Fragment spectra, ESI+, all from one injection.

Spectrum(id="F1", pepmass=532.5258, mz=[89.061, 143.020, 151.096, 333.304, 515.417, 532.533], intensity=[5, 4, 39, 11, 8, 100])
Ion C32H70NO4+, likely [M+NH4]+ of C32H66O4; structure open. (p = 0.73). Eluted at 465 s.
Peak assignments: m/z 151.096 C6H15O4+; m/z 532.533 C32H70NO4+ (precursor)
Candidates for C32H66O4 [M+NH4]+, with the chance of each: 2-[2-(2-hexacosoxyethoxy)ethoxy]ethanol, CCCCCCCCCCCCCCCCCCCCCCCCCCOCCOCCOCCO 37%; 1-[2-[2-(2-tridecoxyethoxy)ethoxy]ethoxy]tridecane, CCCCCCCCCCCCCOCCOCCOCCOCCCCCCCCCCCCC 12%; other 51%

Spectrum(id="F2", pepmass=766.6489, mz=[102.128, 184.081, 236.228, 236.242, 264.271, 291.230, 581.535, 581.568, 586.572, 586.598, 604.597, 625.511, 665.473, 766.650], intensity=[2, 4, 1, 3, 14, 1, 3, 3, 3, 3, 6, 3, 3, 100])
Mass differences fit C6H10O5 to 604.597. By mass alone: 102.128 C6H16N+. No confident formula. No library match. Eluted at 476 s.

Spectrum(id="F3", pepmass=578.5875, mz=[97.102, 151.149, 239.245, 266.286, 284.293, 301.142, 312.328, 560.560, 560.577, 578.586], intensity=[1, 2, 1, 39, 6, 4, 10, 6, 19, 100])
Ion formula C38H76NO2+; adduct and structure open. Eluted at 486 s.

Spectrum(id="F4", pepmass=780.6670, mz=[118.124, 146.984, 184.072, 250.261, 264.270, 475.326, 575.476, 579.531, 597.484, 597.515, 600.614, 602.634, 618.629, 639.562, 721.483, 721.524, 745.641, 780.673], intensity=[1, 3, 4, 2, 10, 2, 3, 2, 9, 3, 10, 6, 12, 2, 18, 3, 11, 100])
Ion formula C47H90NO7+; adduct and structure open. A better scan would help confirm this. Eluted at 490 s.

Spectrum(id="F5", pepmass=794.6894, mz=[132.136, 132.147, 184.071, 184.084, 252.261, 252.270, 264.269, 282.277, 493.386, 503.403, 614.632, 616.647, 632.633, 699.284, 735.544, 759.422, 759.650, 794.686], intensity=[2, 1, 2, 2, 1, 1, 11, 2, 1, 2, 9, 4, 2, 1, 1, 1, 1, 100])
Ion formula C48H92NO7+; adduct and structure open. A better scan would help confirm this. Eluted at 504 s.

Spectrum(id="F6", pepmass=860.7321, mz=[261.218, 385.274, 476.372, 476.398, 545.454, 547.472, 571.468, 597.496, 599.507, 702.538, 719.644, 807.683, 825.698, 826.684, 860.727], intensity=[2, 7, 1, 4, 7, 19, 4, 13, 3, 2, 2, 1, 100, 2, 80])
Ion C53H98NO7+, likely [M+NH4]+ of C53H94O7; structure open. (p = 0.94). Eluted at 519 s.
Peak assignments: m/z 385.274 C25H37O3+; m/z 476.398 C26H54NO6+; m/z 545.454 C35H61O4+; m/z 547.472 C35H63O4+; m/z 825.698 C53H93O6+ (H2O + NH3 lost); m/z 860.727 C53H98NO7+ (precursor)

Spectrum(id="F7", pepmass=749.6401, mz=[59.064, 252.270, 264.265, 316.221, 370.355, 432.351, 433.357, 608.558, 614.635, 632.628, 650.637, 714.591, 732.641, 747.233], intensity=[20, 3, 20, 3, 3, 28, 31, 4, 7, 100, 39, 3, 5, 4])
Tentative composition C45H85N2O6+. Another ion of the same compound would help confirm this. Eluted at 534 s.

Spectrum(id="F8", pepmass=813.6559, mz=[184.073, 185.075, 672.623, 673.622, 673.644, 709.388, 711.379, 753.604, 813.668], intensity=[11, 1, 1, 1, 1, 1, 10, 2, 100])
Tentative composition C47H91NO7P+. What was isolated is the M+1 isotope of that ion. (p = 0.59). Eluted at 535 s.

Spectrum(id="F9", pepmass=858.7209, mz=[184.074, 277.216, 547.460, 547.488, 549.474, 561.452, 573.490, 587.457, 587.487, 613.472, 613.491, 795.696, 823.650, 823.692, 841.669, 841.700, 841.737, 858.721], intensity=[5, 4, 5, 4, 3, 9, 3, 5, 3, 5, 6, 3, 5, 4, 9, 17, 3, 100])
Tentative composition C51H97NNaO7+. Another ion of the same compound would help confirm this. (p = 0.68). Eluted at 530 s.
Peak assignments: m/z 549.474 C31H65O7+; m/z 573.490 C37H65O4+; m/z 587.457 C34H62NNaO5+•; m/z 587.487 C34H67O7+; m/z 858.721 C51H97NNaO7+ (precursor)

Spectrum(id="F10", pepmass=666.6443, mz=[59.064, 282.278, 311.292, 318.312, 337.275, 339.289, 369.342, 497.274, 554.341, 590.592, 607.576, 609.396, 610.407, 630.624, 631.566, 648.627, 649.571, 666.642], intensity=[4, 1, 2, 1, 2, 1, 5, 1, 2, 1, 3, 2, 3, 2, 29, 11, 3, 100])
Ion formula C42H84NO4+; adduct and structure open. A better scan would help confirm this. Eluted at 497 s.

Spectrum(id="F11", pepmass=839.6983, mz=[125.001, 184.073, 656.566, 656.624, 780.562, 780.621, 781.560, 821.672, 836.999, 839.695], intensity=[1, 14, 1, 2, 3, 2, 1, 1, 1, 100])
Ion C49H96N2O6P+, likely [M+H]+ of C49H95N2O6P; structure open. (p = 0.82). Eluted at 471 s.
Peak assignments: m/z 184.073 C5H15NO4P+; m/z 839.695 C49H96N2O6P+ (precursor)

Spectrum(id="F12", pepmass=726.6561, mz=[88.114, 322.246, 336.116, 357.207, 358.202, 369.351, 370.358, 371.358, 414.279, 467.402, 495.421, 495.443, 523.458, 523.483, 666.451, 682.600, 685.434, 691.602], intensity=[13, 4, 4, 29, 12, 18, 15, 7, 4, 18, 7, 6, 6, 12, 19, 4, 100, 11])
Tentative composition C44H88NO6+. A better scan would help confirm this. Eluted at 523 s.

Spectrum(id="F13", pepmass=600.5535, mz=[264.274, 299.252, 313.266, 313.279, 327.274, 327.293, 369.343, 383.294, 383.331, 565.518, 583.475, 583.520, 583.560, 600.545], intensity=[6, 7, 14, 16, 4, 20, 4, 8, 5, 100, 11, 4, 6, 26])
Mass differences fit H2O + NH3 to 565.518. Tentative formulas, best first: C36H74NO5+ 0.15. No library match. Eluted at 489 s.

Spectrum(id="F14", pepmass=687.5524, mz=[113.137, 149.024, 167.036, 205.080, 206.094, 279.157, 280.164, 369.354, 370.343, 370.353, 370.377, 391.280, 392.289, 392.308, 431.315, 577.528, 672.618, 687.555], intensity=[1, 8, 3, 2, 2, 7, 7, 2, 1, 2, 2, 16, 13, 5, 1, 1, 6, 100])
Tentative composition C41H76NaO6+. Eluted at 532 s.
Peak assignments: m/z 149.024 C8H5O3+; m/z 206.094 C12H14O3+•; m/z 369.354 C27H45+; m/z 391.280 C22H40NaO4+; m/z 431.315 C25H44NaO4+; m/z 687.555 C41H76NaO6+ (precursor)

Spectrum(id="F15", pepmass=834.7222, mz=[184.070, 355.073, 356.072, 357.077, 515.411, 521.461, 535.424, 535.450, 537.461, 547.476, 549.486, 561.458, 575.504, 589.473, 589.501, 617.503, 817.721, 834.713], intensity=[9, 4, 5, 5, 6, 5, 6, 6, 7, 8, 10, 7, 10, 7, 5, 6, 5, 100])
No confident formula. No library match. Eluted at 538 s.

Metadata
Run type: pooled QC
Data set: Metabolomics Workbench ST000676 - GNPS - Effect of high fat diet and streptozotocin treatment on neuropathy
